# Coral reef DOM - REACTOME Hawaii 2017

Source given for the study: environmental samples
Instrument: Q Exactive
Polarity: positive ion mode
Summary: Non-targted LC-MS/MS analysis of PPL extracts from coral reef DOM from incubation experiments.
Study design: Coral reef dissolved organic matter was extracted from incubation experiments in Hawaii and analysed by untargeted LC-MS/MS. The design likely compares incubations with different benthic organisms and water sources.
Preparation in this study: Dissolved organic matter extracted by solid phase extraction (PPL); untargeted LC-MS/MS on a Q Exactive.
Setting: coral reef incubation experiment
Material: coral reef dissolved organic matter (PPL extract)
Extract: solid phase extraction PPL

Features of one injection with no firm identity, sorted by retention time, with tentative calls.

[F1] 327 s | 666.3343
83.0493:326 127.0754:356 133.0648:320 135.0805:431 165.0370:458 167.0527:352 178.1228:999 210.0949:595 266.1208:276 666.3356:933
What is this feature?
No confident formula. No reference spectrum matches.

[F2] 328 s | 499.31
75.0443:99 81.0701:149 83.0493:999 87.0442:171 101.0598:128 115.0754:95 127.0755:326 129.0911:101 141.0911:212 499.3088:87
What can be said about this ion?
Small ions: 87.0442 C4H7O2+, 81.0701 C6H9+, 75.0443 C3H7O2+. No confident formula. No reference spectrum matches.

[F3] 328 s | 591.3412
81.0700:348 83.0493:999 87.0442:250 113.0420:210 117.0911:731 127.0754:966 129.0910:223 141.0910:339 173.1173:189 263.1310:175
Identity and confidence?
Small ions: 87.0442 C4H7O2+, 81.0700 C6H9+. No confident formula. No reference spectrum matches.

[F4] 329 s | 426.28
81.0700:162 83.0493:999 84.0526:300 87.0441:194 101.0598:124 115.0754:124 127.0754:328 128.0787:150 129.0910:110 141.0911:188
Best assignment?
Small ions: 87.0441 C4H7O2+, 81.0700 C6H9+. No confident formula. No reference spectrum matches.

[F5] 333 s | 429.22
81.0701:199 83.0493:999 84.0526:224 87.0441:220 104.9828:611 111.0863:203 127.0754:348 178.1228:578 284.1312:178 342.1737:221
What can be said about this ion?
Small ions: 87.0441 C4H7O2+, 81.0701 C6H9+. No confident formula. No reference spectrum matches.

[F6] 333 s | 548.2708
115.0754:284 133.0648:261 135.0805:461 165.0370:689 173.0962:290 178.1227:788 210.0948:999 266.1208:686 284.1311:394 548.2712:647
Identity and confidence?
No confident formula. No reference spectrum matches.

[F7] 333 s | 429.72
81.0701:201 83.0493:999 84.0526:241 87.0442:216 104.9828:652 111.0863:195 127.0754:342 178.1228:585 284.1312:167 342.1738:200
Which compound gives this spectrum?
Small ions: 87.0442 C4H7O2+, 81.0701 C6H9+. No confident formula. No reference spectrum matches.

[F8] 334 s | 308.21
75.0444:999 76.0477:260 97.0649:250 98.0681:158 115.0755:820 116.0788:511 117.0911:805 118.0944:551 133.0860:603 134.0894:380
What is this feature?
Small ions: 75.0444 C3H7O2+. No confident formula. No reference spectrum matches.

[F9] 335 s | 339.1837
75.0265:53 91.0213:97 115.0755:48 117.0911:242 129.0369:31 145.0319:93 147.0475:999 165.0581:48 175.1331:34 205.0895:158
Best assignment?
No confident formula. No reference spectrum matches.

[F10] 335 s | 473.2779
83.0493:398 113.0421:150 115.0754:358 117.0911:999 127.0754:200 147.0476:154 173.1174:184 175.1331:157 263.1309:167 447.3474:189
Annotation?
No confident formula. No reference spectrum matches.

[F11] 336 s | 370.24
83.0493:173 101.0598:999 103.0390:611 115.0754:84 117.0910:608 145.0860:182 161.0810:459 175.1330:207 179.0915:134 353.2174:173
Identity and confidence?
Small ions: 103.0390 C4H7O3+. No confident formula. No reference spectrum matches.

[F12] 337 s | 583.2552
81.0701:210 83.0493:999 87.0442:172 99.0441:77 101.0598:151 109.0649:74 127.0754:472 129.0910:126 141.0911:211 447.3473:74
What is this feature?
Small ions: 87.0442 C4H7O2+, 83.0493 C5H7O+, 81.0701 C6H9+. No confident formula. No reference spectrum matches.

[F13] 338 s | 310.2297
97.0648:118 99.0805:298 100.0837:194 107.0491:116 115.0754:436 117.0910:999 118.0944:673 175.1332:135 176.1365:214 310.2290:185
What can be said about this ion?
No confident formula. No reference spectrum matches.

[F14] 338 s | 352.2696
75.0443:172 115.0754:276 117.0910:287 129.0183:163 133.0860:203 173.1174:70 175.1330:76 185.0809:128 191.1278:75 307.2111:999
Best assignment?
Small ions: 75.0443 C3H7O2+. No confident formula. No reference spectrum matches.

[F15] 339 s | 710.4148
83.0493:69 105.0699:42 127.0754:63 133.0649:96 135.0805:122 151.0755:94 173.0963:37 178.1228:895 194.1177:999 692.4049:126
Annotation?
Small ions: 83.0493 C5H7O+. No confident formula. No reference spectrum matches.
